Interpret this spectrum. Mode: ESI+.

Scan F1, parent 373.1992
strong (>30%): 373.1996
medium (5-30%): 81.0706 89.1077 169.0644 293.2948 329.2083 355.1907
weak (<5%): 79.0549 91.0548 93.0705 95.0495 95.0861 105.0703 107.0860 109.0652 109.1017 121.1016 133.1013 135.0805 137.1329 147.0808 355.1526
Losses from the precursor: H2O to 355.1907. Fragments with one fitting formula: 137.1329 C10H17+, 135.0805 C9H11O+, 121.1016 C9H13+, 109.1017 C8H13+, 109.0652 C7H9O+, 107.0860 C8H11+, 105.0703 C8H9+, 95.0861 C7H11+, 95.0495 C6H7O+, 93.0705 C7H9+, 91.0548 C7H7+, 89.1077 C4H13N2+, 81.0706 C6H9+, 79.0549 C6H7+. Possible markers: 91.0548 (benzyl or tropylium). RT = 8.3 min

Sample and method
Source given for the study: environmental samples
Acquired on: Q Exactive
Preparation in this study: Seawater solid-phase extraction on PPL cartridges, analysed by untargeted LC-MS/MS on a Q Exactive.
Extract: PPL solid-phase extraction
Material: coastal sea water DOM
Data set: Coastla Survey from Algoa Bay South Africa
